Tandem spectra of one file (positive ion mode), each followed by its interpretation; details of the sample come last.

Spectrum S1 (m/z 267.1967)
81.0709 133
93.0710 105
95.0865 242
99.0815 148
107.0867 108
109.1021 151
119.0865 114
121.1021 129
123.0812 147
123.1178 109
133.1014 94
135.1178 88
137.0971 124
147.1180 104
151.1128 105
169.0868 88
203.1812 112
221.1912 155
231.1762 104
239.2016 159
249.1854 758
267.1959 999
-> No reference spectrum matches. No formula scored well. Losses from the precursor: CO to 239.2016, 2 H2O to 231.1762, CH2O2 to 221.1912, CH2O2 + H2O to 203.1812. Small ions: 137.0971 C9H13O+, 123.0812 C8H11O+, 121.1021 C9H13+, 119.0865 C9H11+, 109.1021 C8H13+, 99.0815 C6H11O+, 95.0865 C7H11+, 81.0709 C6H9+. It comes off at 732 s. CE 25.

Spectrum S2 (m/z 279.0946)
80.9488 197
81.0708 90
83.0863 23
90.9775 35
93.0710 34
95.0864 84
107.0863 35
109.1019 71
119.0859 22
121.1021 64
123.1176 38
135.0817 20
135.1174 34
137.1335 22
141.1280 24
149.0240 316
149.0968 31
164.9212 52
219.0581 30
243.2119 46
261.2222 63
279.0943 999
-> Tentative composition C18H16OP+. A better scan would help confirm this. The spectrum may be mixed. It comes off at 733 s. CE 25.

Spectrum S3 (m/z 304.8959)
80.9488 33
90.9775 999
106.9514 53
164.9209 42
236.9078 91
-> Likely inorganic or metal-containing ion. A better scan would help confirm this. Estimated probability 0.78. It comes off at 733 s. CE 25.

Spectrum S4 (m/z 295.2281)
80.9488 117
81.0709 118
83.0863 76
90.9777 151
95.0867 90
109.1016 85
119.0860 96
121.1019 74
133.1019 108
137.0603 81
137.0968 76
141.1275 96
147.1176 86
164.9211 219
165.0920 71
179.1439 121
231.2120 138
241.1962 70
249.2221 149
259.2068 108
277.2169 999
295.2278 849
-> Main product ions: 231.2120 C17H27+, 179.1439 C12H19O+, 133.1019 C10H13+, 119.0860 C9H11+, 95.0867 C7H11+, 81.0709 C6H9+. Composition C18H31O3+; not identified further. It comes off at 733 s. CE 25.

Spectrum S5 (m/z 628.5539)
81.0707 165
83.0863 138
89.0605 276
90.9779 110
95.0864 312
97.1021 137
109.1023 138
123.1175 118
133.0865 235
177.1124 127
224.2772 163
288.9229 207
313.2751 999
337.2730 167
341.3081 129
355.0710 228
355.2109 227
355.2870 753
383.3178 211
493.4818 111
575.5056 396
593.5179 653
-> Main product ions: 593.5179 C37H69O5+, 383.3178 C23H43O4+, 355.2870 C21H39O4+, 95.0864 C7H11+. Tentative composition C37H74NO6+. Likely class: Glycerolipids. Estimated probability 0.85. It comes off at 734 s. CE 25.

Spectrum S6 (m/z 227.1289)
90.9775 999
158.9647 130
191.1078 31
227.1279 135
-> Tentative composition C12H19O4+. May be an in-source fragment. Some main peaks are unassigned, so the spectrum may be mixed. The spectrum may be mixed. It comes off at 734 s. CE 25.

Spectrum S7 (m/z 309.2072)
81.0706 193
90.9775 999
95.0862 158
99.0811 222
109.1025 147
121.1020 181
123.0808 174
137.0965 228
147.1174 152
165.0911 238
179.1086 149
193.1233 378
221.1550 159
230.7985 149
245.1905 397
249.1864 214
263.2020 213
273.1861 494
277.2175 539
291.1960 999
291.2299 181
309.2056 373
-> Fragments: 193.1233 C12H17O2+, 137.0965 C9H13O+, 99.0811 C6H11O+. Composition C18H29O4+; not identified further. The spectrum may be mixed. It comes off at 735 s. CE 25.

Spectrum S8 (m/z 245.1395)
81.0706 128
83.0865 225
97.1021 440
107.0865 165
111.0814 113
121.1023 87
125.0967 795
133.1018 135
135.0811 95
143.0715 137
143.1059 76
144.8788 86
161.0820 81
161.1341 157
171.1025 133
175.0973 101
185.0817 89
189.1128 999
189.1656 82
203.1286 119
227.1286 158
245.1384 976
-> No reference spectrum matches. No formula scored well. Losses from the precursor: H2O to 227.1286, C2H2O to 203.1286, C6H10O5 to 83.0865. Small ions: 143.0715 C7H11O3+, 125.0967 C8H13O+, 121.1023 C9H13+, 111.0814 C7H11O+, 107.0865 C8H11+, 97.1021 C7H13+, 83.0865 C6H11+, 81.0706 C6H9+. It comes off at 735 s. CE 25.

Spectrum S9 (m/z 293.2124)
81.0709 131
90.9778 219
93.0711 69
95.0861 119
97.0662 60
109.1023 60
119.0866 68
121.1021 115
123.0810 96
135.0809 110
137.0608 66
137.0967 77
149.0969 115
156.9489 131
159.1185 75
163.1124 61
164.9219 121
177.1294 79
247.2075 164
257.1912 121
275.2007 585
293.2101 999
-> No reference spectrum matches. No formula scored well. Losses from the precursor: 2 H2O to 257.1912, CH2O2 to 247.2075. Small ions: 159.1185 C12H15+, 121.1021 C9H13+, 119.0866 C9H11+, 109.1023 C8H13+, 95.0861 C7H11+, 93.0711 C7H9+, 81.0709 C6H9+. It comes off at 735 s. CE 25.

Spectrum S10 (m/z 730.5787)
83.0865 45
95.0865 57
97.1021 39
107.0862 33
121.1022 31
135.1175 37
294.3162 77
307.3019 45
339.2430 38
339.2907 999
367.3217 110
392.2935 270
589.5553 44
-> Peaks explained: 307.3019 C21H39O+, 95.0865 C7H11+, 83.0865 C6H11+. Composition C41H81NO7P+; not identified further. It comes off at 736 s. CE 25.

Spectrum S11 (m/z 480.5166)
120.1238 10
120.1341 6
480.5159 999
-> Composition C32H66NO+; not identified further. A better scan would help confirm this. It comes off at 737 s. CE 25.

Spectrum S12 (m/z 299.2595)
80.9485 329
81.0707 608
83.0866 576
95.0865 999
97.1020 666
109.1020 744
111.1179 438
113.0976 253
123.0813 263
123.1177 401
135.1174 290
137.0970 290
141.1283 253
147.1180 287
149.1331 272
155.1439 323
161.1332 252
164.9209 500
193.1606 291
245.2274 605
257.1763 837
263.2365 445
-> Main product ions: 109.1020 C8H13+, 97.1020 C7H13+, 95.0865 C7H11+, 81.0707 C6H9+. Likely formula C18H34O3 ([M+H]+, ion C18H35O3+). Estimated probability 0.75. It comes off at 737 s. CE 25.
Candidates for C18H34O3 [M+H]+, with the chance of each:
- FA 18:1+1O, CCCCCCCCC1OC1CCCCCCCC(=O)O (0.11)
- 10-Oxooctadecanoic acid, CCCCCCCCC(=O)CCCCCCCCC(=O)O (0.05)
- 12-Oxooctadecanoic acid, CCCCCCC(=O)CCCCCCCCCCC(=O)O (0.04)
- something else (0.80)

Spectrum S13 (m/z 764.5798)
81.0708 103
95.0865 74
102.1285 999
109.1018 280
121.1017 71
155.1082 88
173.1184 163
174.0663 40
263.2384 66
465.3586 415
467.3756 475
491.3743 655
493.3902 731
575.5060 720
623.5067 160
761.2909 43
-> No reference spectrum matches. No formula scored well. Small ions: 173.1184 C9H17O3+, 155.1082 C9H15O2+, 121.1017 C9H13+, 109.1018 C8H13+, 102.1285 C6H16N+, 95.0865 C7H11+, 81.0708 C6H9+. The spectrum may be mixed. It comes off at 737 s. CE 25.

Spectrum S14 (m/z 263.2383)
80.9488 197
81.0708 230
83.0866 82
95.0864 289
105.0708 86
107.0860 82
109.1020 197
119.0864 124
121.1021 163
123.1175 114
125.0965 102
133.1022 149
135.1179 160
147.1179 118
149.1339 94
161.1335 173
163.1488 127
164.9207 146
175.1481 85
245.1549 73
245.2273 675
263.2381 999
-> Fragment formulas: 95.0864 C7H11+, 81.0708 C6H9+. Composition C18H31O+; not identified further. Likely class: Fatty Acyls. Estimated probability 1.00. It comes off at 737 s. CE 25.

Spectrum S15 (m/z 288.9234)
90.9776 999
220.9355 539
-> Likely inorganic or metal-containing ion. Estimated probability 0.80. It comes off at 738 s. CE 25.

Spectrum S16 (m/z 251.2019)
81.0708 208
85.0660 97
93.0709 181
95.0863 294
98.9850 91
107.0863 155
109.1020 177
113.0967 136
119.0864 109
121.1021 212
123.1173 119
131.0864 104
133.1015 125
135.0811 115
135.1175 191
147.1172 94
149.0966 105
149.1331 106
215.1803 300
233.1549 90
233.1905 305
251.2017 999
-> Fragments: 135.1175 C10H15+, 121.1021 C9H13+, 109.1020 C8H13+, 95.0863 C7H11+, 93.0709 C7H9+, 81.0708 C6H9+. Composition C16H27O2+; not identified further. Estimated probability 1.00. It comes off at 738 s. CE 25.

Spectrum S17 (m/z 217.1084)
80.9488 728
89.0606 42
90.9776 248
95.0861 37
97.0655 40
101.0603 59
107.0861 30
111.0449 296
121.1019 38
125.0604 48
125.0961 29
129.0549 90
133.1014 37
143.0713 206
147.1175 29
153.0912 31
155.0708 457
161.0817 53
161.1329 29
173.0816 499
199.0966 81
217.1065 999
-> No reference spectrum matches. No formula scored well. Small ions: 143.0713 C7H11O3+, 125.0604 C7H9O2+, 111.0449 C6H7O2+, 101.0603 C5H9O2+, 97.0655 C6H9O+, 95.0861 C7H11+, 89.0606 C4H9O2+. The spectrum may be mixed. It comes off at 740 s. CE 25.

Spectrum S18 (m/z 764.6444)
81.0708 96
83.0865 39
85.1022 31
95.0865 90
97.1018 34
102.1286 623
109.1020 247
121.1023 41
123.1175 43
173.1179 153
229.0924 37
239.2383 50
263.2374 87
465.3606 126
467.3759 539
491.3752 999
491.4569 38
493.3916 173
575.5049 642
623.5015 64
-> Tentative composition C46H86NO7+. Estimated probability 0.54. It comes off at 741 s. CE 25.

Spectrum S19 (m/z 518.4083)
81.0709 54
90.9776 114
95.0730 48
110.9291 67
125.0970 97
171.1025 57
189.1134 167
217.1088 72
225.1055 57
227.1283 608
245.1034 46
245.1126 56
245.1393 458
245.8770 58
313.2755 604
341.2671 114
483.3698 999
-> Peaks explained: 313.2755 C19H37O3+, 189.1134 C9H17O4+, 125.0970 C8H13O+. Composition C28H56NO7+; not identified further. It comes off at 741 s. CE 25.

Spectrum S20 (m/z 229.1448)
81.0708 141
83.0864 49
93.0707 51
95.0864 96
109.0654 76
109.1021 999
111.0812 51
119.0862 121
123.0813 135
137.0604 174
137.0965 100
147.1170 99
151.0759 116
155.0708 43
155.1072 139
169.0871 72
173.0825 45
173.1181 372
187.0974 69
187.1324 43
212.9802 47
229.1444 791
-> Assigned ions: 173.1181 C9H17O3+, 155.1072 C9H15O2+, 123.0813 C8H11O+, 119.0862 C9H11+, 109.1021 C8H13+, 81.0708 C6H9+. Likely formula C12H20O4 ([M+H]+, ion C12H21O4+). Estimated probability 0.76. It comes off at 741 s. CE 25.

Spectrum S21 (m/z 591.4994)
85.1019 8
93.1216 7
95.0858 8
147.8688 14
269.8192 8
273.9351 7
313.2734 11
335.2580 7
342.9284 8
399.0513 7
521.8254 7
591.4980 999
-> Composition C35H68NaO5+; not identified further. A better scan would help confirm this. It comes off at 742 s. CE 25.

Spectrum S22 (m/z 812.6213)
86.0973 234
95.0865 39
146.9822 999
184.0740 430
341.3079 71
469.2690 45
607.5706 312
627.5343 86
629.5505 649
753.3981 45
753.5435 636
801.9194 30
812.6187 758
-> Peaks explained: 341.3079 C21H41O3+, 146.9822 C2H5NaO4P+, 86.0973 C5H12N+. A weak lead: PC 36:0, C44H88NO8P, [M+Na]+. Estimated probability 0.57. It comes off at 743 s. CE 25.

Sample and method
Species: Mus musculus
Mass spectrometer: Thermo Q Exactive Plus Orbitrap
Time: 16 weeks
Genotype: LBP overexpression knock-in (LBP KI/KI)
Treatment: normal diet
Method: positive mode, reversed phase C18
Material: liver
Run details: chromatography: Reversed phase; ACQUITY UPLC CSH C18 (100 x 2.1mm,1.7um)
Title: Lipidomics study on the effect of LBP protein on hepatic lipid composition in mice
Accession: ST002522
